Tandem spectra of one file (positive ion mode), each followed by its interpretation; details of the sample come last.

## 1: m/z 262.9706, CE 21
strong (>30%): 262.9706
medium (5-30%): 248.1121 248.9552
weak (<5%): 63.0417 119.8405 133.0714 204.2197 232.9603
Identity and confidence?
Reads as inorganic or metal-containing ion. A better scan would help confirm this. (p = 0.78). RT 2.2 min.

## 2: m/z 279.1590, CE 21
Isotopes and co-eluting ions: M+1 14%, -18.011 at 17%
strong (>30%): 149.0233 [C8H5O3+ (C8H18O lost)]
medium (5-30%): 57.0699 [C4H9+] 70.9262 71.0856 [C5H11+] 85.1221 167.0340 [C8H7O4+ (C8H16 lost)] 174.9623 223.0745 251.0701 264.9679 279.1587 [C16H23O4+ precursor]
Which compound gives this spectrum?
[M+H]+ of C16H22O4; best candidate, uncertain: MEHP, CCCCC(CC)COC(=O)c1ccccc1C(=O)O. Likely class: Benzene and substituted derivatives. (p = 0.65). RT 2.2 min.
Ranked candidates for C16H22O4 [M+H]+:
  MEHP, CCCCC(CC)COC(=O)c1ccccc1C(=O)O 65%
  Octyl hydrogen phthalate, CCCCCCCCOC(=O)c1ccccc1C(=O)O 4%
  none of these 31%

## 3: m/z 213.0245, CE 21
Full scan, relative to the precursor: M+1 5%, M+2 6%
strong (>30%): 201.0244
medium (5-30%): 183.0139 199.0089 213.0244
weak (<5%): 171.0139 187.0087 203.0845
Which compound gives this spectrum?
Ranked ion formulas (unconfirmed): C6H13O4S2+ (score 0.53, explains 89%). If right, neutral C6H12O4S2, [M+H]+. Assuming C6H13O4S2+: peaks explained: 199.0089 C5H11O4S2+, 187.0087 C4H11O4S2+, 183.0139 C5H11O3S2+, 171.0139 C4H11O3S2+. RT 2.2 min.

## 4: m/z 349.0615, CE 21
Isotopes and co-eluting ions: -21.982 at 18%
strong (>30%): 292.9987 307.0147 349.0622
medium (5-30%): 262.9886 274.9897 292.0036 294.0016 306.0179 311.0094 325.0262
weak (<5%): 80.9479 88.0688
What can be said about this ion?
Ranked ion formulas (unconfirmed): C16H15Cl2N4O+ (score 0.51, explains 66%). If right, neutral C16H14Cl2N4O, [M+H]+. Assuming C16H15Cl2N4O+: peaks explained: 307.0147 C13H9Cl2N4O+, 292.9987 C12H7Cl2N4O+, 292.0036 C13H8Cl2N3O+, 262.9886 C11H5Cl2N4+. Precursor loses C3H6 to 307.0147, C4H8 to 292.9987. RT 2.2 min.

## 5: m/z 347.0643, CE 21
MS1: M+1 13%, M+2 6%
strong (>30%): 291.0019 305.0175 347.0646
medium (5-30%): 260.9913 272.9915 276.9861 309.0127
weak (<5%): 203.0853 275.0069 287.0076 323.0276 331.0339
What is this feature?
Ranked ion formulas (unconfirmed): C18H20BrO2+ (score 0.12, explains 75%); C14H20ClN2O2S2+ (score 0.11, explains 85%). Precursor loses C3H6 to 305.0175, C4H8 to 291.0019. RT 2.2 min.

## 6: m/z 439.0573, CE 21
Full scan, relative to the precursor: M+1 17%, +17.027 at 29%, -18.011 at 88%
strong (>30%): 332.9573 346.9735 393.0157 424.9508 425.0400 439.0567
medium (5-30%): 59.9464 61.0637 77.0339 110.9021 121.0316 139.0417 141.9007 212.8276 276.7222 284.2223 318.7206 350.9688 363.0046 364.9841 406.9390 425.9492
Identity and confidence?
Reads as inorganic or metal-containing ion. (p = 0.80). RT 2.2 min.

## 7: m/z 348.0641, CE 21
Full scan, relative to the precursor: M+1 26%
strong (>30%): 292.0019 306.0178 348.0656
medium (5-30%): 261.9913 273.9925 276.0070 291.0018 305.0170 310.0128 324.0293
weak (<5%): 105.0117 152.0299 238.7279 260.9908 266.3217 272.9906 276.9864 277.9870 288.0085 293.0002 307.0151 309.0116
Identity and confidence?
Precursor loses C3H6 to 306.0178, C4H8 to 292.0019. RT 2.2 min.

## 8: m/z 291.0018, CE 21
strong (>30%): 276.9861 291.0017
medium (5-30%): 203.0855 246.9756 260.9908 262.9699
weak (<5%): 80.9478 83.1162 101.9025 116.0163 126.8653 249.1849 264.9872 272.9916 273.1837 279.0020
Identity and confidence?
Reads as inorganic or metal-containing ion. (p = 0.80). RT 2.2 min.

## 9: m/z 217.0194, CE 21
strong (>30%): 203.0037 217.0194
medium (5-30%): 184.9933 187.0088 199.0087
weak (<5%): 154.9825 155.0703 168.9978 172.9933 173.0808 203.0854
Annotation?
Ranked ion formulas (unconfirmed): C8H10ClN2OS+ (score 0.73, explains 66%); C7H10N2O2PS+ (score 0.16, explains 70%); C5H13O5S2+ (score 0.09, explains 66%). If right, neutral C8H9ClN2OS, [M+H]+. Assuming C8H10ClN2OS+: main product ions: 203.0037 C7H8ClN2OS+, 199.0087 C8H8ClN2S+, 187.0088 C7H8ClN2S+, 184.9933 C7H6ClN2S+, 172.9933 C6H6ClN2S+. Precursor loses H2O to 199.0087, CH2O to 187.0088, CH4O to 184.9933. RT 2.2 min.

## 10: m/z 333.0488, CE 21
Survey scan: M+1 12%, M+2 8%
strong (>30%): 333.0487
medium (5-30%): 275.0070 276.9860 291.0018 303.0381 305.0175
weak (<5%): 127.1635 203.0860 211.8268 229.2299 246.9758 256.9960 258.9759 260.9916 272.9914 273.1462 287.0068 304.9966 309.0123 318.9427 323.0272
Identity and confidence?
Reads as metal adduct ion. (p = 0.61). RT 2.2 min.

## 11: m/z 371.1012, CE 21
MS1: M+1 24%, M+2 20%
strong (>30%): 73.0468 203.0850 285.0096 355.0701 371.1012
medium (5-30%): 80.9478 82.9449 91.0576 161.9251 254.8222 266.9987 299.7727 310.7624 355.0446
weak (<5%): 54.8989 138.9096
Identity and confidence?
Reads as siloxane background ion. (p = 0.95). RT 2.2 min.

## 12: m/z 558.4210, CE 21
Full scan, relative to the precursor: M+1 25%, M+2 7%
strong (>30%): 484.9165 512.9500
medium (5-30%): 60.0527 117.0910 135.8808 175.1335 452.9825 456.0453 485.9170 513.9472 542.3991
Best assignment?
The ion is C27H60NO10+. Much of the strong signal is not assigned to this ion. RT 2.2 min.

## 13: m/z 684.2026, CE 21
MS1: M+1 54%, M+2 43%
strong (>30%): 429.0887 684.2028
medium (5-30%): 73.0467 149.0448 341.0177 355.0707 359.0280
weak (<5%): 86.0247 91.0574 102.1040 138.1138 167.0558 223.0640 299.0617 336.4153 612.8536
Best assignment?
Reads as siloxane background ion. (p = 0.95). RT 2.2 min.

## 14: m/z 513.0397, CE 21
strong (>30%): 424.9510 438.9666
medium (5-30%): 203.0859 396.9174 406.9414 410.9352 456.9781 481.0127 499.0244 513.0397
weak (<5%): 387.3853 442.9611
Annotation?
Reads as inorganic or metal-containing ion. (p = 0.80). RT 2.2 min.

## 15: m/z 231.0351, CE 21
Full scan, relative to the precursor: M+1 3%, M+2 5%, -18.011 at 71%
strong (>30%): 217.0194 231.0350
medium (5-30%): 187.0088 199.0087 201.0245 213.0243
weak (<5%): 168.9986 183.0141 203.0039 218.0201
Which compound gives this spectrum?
Reads as metal adduct ion. (p = 0.51). RT 2.2 min.

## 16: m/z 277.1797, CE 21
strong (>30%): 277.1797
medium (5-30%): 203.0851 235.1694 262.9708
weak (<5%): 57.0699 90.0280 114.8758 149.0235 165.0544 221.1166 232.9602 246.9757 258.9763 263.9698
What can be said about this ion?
Best ion formula, uncertain: C17H25O3+. A better scan would help confirm this. The spectrum may be mixed. RT 2.2 min.

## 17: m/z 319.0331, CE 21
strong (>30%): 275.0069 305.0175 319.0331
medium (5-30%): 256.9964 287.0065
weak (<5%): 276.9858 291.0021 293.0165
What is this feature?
Ranked ion formulas (unconfirmed): C8H15O11S+ (score 0.86, explains 93%). Assuming C8H15O11S+: fragments: 305.0175 C7H13O11S+, 287.0065 C7H11O10S+, 276.9858 C5H9O11S+, 275.0069 C6H11O10S+, 256.9964 C6H9O9S+. RT 2.2 min.

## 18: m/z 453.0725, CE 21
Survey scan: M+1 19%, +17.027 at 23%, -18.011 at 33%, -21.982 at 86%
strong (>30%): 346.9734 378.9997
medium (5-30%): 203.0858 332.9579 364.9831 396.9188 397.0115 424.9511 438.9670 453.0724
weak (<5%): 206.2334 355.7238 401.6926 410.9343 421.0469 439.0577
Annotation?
Reads as inorganic or metal-containing ion. (p = 0.80). RT 2.2 min.

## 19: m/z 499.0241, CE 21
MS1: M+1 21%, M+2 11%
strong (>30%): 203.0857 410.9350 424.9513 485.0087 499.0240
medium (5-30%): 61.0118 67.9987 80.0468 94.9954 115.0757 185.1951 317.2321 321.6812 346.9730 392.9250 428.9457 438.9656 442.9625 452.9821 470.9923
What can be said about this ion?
Reads as inorganic or metal-containing ion. (p = 0.80). RT 2.2 min.

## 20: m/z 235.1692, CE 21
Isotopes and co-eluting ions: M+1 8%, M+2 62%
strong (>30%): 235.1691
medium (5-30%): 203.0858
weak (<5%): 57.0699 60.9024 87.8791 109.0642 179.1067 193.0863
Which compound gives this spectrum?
Best ion formula, uncertain: C15H23O2+. RT 2.2 min.

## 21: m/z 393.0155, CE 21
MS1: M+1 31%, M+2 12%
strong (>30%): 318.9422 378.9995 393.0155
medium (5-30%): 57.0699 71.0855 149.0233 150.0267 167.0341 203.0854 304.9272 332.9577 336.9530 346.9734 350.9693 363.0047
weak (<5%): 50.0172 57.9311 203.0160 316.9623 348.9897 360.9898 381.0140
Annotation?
Precursor loses CH2O to 363.0047, C3H6 to 350.9693, C2H6O to 346.9734, C4H8 to 336.9530. RT 2.2 min.

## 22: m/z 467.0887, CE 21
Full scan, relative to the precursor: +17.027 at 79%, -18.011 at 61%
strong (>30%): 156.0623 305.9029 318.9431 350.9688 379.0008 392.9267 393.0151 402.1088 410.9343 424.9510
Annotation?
Reads as inorganic or metal-containing ion. (p = 0.65). RT 2.2 min.

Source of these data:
Organism: Homo sapiens; human cytomegalovirus
Acquired on: Thermo Orbitrap Exploris 240
Preparation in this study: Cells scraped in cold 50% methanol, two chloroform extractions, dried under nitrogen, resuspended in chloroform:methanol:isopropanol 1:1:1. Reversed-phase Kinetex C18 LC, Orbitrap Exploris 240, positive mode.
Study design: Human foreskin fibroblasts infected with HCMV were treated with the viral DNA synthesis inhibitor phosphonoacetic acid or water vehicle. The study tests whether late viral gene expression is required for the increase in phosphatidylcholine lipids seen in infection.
Time: 72 hours post infection
Dose: 100 ug/mL
Material: cultured primary fibroblast cells
Strain: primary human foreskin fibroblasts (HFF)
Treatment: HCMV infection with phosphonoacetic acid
Method: positive mode, reversed phase C18
Project: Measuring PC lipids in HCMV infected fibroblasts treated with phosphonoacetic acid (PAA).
